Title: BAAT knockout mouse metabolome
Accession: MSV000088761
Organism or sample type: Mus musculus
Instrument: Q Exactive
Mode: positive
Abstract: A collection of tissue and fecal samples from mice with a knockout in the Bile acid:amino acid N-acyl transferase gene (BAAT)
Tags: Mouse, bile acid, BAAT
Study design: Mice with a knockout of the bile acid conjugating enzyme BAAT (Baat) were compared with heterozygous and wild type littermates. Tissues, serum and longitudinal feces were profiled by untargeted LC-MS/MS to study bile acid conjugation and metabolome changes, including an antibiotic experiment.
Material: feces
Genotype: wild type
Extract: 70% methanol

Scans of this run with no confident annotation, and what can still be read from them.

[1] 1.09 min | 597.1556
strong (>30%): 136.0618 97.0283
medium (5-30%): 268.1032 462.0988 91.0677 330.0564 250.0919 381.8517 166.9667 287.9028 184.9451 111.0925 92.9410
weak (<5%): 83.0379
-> Tentatively Nc1ncnc2c1ncn2C1OC(COP(=O)(O)OC2C(CO)OC(n3cnc4c(N)ncnc43)C2O)C(O)C1O or a related isomer (C20H25N10O10P, [M+H]+). Likely class: Purine nucleotides.
Peak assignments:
- 136.0618 = C5H6N5+
- 97.0283 = C5H5O2+
Possible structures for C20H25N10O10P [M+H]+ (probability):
- 0.32 Nc1ncnc2c1ncn2C1OC(COP(=O)(O)OC2C(CO)OC(n3cnc4c(N)ncnc43)C2O)C(O)C1O
- 0.10 Nc1ncnc2c1ncn2C1OC(COP(=O)(O)OC2C(O)C(CO)OC2n2cnc3c(N)ncnc32)C(O)C1O
- 0.04 Nc1ncnc2c1ncn2C1OC(COP(=O)(O)OCC2OC(n3cnc4c(N)ncnc43)C(O)C2O)C(O)C1O
- 0.04 COC1OC(n2cnc3c(N)ncnc32)C(O)C1OP(=O)(O)OCC1OC(n2cnc3c(N)ncnc32)C(O)C1O
- 0.50 none of these

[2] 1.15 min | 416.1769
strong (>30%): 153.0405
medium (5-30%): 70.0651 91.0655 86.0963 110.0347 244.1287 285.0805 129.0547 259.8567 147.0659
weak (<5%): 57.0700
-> Ion formula probably C16H26N5O8+. This ion alone may not settle the call.
Peak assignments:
- 244.1287 = C10H18N3O4+
- 153.0405 = C5H5N4O2+
- 129.0547 = C6H9O3+
- 110.0347 = C4H4N3O+
- 86.0963 = C5H12N+
- 70.0651 = C4H8N+
- 57.0700 = C4H9+

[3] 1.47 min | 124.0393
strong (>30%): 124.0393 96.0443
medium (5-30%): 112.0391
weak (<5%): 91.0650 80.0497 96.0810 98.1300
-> C6H6NO2+; most likely C6H5NO2 as [M+H]+. No structure assigned.
Peak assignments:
- 124.0393 = precursor
- 96.0443 = C5H6NO+ (loss of CO)
- 80.0497 = C5H6N+ (loss of CO2)

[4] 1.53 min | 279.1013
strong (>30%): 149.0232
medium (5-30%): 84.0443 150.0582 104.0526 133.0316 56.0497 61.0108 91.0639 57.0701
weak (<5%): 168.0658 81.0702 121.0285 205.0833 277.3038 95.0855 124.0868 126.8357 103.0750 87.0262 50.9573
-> Tentatively gamma-Glutamylmethionine, CSCCC(NC(=O)CCC(N)C(=O)O)C(=O)O (C10H18N2O5S, [M+H]+).
Peak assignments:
- 168.0658 = C8H10NO3+
- 150.0582 = C5H12NO2S+
- 149.0232 = C8H5O3+
- 133.0316 = C5H9O2S+
- 104.0526 = C4H10NS+
- 84.0443 = C4H6NO+
- 81.0702 = C6H9+
- 61.0108 = C2H5S+
- 57.0701 = C4H9+
- 56.0497 = C3H6N+
Possible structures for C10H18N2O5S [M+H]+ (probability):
- 0.70 gamma-Glutamylmethionine, CSCCC(NC(=O)CCC(N)C(=O)O)C(=O)O
- 0.30 none of these

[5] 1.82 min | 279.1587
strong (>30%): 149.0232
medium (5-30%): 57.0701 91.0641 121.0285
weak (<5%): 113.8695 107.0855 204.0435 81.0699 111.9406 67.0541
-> Tentatively Dibutyl phthalate, CCCCOC(=O)c1ccccc1C(=O)OCCCC or a related isomer (C16H22O4, [M+H]+). Likely class: Benzene and substituted derivatives.
Peak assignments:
- 149.0232 = C8H5O3+
- 121.0285 = C7H5O2+
- 107.0855 = C8H11+
- 81.0699 = C6H9+
- 57.0701 = C4H9+
Possible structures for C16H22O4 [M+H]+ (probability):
- 0.65 Dibutyl phthalate, CCCCOC(=O)c1ccccc1C(=O)OCCCC
- 0.08 Diisobutyl phthalate, CC(C)COC(=O)c1ccccc1C(=O)OCC(C)C
- 0.27 none of these

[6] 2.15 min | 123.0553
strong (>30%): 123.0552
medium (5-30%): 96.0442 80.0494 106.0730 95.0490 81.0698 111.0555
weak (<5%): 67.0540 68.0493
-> [M+H]+ of C6H6N2O, probably Nicotinamide, NC(=O)c1cccnc1. Likely class: Pyridines and derivatives.
Peak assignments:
- 123.0552 = precursor
- 96.0442 = C5H6NO+ (loss of HCN)
- 80.0494 = C5H6N+ (loss of HNCO)
- 68.0493 = C4H6N+ (loss of C2HNO)
- 67.0540 = C5H7+ (loss of CN2O)
Possible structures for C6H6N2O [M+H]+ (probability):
- 0.84 Nicotinamide, NC(=O)c1cccnc1
- 0.05 Isonicotinamide, NC(=O)c1ccncc1
- 0.11 none of these

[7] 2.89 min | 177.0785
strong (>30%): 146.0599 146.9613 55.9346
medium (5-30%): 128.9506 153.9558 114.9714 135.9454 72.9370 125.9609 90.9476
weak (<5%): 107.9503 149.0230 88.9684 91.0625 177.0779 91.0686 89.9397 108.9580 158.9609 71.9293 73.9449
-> Ion formula probably C8H14KN2+. This ion alone may not settle the call. Much of the strong signal is not assigned to this ion.

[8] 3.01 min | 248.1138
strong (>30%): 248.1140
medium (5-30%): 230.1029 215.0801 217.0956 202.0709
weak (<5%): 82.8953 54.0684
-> C11H14N5O2+; most likely C11H13N5O2 as [M+H]+. No structure assigned.
Peak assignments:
- 248.1140 = precursor
- 230.1029 = C11H12N5O+ (loss of H2O)
- 217.0956 = C10H11N5O+•
- 215.0801 = C10H9N5O+•
Possible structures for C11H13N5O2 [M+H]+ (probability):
- 0.17 CC(CO)c1cn2c3nc[nH]c3c(=O)n(C)c2n1 (in silico)
- 0.83 none of these

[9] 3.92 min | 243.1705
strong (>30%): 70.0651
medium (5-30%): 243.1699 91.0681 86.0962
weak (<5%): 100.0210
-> C12H23N2O3+; most likely C12H22N2O3 as [M+H]+. No structure assigned. A better scan would help confirm this.
Peak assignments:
- 243.1699 = precursor
- 86.0962 = C5H12N+
- 70.0651 = C4H8N+

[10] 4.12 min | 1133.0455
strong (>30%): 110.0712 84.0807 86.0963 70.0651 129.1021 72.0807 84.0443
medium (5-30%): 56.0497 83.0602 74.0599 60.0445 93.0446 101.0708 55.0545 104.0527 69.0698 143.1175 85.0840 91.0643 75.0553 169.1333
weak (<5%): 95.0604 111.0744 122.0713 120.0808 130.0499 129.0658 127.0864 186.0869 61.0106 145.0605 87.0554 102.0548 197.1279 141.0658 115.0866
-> By mass alone: 169.1333 C9H17N2O+, 143.1175 C7H15N2O+, 129.1021 C6H13N2O+, 110.0712 C5H8N3+, 101.0708 C4H9N2O+, 93.0446 C5H5N2+, 86.0963 C5H12N+, 84.0807 C5H10N+, 84.0443 C4H6NO+, 83.0602 C4H7N2+, 75.0553 C2H7N2O+, 74.0599 C3H8NO+, 72.0807 C4H10N+, 70.0651 C4H8N+, 69.0698 C5H9+, 60.0445 C2H6NO+, 56.0497 C3H6N+, 55.0545 C4H7+. Often a marker: 110.0712 (histidine immonium), 86.0963 (leucine or isoleucine immonium), 84.0807 (lysine or pipecolate immonium); isomers are possible.

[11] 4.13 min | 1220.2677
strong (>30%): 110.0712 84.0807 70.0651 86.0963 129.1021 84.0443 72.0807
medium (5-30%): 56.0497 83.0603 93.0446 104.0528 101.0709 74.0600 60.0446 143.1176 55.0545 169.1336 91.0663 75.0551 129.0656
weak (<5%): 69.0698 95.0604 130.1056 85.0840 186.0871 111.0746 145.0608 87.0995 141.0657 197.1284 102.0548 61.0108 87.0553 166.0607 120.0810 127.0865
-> By mass alone: 169.1336 C9H17N2O+, 143.1176 C7H15N2O+, 129.1021 C6H13N2O+, 129.0656 C5H9N2O2+, 110.0712 C5H8N3+, 101.0709 C4H9N2O+, 93.0446 C5H5N2+, 86.0963 C5H12N+, 84.0807 C5H10N+, 84.0443 C4H6NO+, 83.0603 C4H7N2+, 75.0551 C2H7N2O+, 74.0600 C3H8NO+, 72.0807 C4H10N+, 70.0651 C4H8N+, 60.0446 C2H6NO+, 56.0497 C3H6N+, 55.0545 C4H7+. Often a marker: 110.0712 (histidine immonium), 86.0963 (leucine or isoleucine immonium), 84.0807 (lysine or pipecolate immonium); isomers are possible.

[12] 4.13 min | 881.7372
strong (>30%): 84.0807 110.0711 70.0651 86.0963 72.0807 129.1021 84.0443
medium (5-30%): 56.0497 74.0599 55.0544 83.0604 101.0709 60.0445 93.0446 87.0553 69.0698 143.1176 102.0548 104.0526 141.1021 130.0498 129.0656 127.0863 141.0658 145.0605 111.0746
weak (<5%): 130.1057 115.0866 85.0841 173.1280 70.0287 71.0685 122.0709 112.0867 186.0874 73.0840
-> By mass alone: 145.0605 C5H9N2O3+, 143.1176 C7H15N2O+, 141.1021 C7H13N2O+, 141.0658 C6H9N2O2+, 130.0498 C5H8NO3+, 129.1021 C6H13N2O+, 129.0656 C5H9N2O2+, 127.0863 C6H11N2O+, 110.0711 C5H8N3+, 102.0548 C4H8NO2+, 101.0709 C4H9N2O+, 93.0446 C5H5N2+, 87.0553 C3H7N2O+, 86.0963 C5H12N+, 84.0807 C5H10N+, 84.0443 C4H6NO+, 83.0604 C4H7N2+, 74.0599 C3H8NO+, 72.0807 C4H10N+, 70.0651 C4H8N+, 69.0698 C5H9+, 60.0445 C2H6NO+, 56.0497 C3H6N+, 55.0544 C4H7+. Often a marker: 110.0711 (histidine immonium), 86.0963 (leucine or isoleucine immonium), 84.0807 (lysine or pipecolate immonium); isomers are possible.

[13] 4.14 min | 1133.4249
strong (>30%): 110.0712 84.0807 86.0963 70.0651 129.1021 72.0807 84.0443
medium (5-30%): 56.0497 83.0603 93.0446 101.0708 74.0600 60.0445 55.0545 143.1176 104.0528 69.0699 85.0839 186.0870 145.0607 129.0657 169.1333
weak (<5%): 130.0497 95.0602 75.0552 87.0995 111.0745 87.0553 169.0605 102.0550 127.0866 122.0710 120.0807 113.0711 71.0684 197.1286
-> By mass alone: 169.1333 C9H17N2O+, 145.0607 C5H9N2O3+, 143.1176 C7H15N2O+, 129.1021 C6H13N2O+, 129.0657 C5H9N2O2+, 110.0712 C5H8N3+, 101.0708 C4H9N2O+, 93.0446 C5H5N2+, 86.0963 C5H12N+, 84.0807 C5H10N+, 84.0443 C4H6NO+, 83.0603 C4H7N2+, 74.0600 C3H8NO+, 72.0807 C4H10N+, 70.0651 C4H8N+, 69.0699 C5H9+, 60.0445 C2H6NO+, 56.0497 C3H6N+, 55.0545 C4H7+. Often a marker: 110.0712 (histidine immonium), 86.0963 (leucine or isoleucine immonium), 84.0807 (lysine or pipecolate immonium); isomers are possible.

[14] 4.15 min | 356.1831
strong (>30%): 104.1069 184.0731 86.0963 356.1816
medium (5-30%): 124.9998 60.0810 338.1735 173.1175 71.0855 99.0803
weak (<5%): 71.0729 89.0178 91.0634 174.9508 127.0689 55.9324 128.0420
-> Probably LPC 6:0, C14H30NO7P, as [M+H]+.
Peak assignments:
- 356.1816 = precursor
- 338.1735 = C14H29NO6P+ (loss of H2O)
- 184.0731 = C5H15NO4P+
- 173.1175 = C9H17O3+
- 124.9998 = C2H6O4P+
- 104.1069 = C5H14NO+
- 99.0803 = C6H11O+
- 86.0963 = C5H12N+
- 71.0855 = C5H11+
- 60.0810 = C3H10N+

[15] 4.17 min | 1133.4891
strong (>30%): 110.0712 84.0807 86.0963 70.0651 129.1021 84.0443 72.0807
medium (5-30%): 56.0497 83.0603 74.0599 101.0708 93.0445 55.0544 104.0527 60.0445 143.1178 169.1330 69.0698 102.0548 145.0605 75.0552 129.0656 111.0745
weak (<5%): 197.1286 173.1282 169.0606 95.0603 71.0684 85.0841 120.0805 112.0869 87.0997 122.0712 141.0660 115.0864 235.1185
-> By mass alone: 145.0605 C5H9N2O3+, 143.1178 C7H15N2O+, 129.1021 C6H13N2O+, 129.0656 C5H9N2O2+, 110.0712 C5H8N3+, 102.0548 C4H8NO2+, 101.0708 C4H9N2O+, 93.0445 C5H5N2+, 86.0963 C5H12N+, 84.0807 C5H10N+, 84.0443 C4H6NO+, 83.0603 C4H7N2+, 75.0552 C2H7N2O+, 74.0599 C3H8NO+, 72.0807 C4H10N+, 70.0651 C4H8N+, 69.0698 C5H9+, 60.0445 C2H6NO+, 56.0497 C3H6N+, 55.0544 C4H7+. Often a marker: 110.0712 (histidine immonium), 86.0963 (leucine or isoleucine immonium), 84.0807 (lysine or pipecolate immonium); isomers are possible.

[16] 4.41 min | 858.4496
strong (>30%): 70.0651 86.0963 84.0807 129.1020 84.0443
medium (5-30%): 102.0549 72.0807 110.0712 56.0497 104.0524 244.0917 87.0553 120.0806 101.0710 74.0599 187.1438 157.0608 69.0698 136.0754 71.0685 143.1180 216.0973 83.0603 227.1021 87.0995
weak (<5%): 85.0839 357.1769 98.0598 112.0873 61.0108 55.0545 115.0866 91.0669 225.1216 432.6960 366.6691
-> By mass alone: 157.0608 C6H9N2O3+, 143.1180 C7H15N2O+, 136.0754 C8H10NO+, 129.1020 C6H13N2O+, 120.0806 C8H10N+, 110.0712 C5H8N3+, 102.0549 C4H8NO2+, 101.0710 C4H9N2O+, 87.0553 C3H7N2O+, 86.0963 C5H12N+, 84.0807 C5H10N+, 84.0443 C4H6NO+, 83.0603 C4H7N2+, 74.0599 C3H8NO+, 72.0807 C4H10N+, 70.0651 C4H8N+, 69.0698 C5H9+, 56.0497 C3H6N+. Often a marker: 110.0712 (histidine immonium), 86.0963 (leucine or isoleucine immonium), 84.0807 (lysine or pipecolate immonium); isomers are possible.
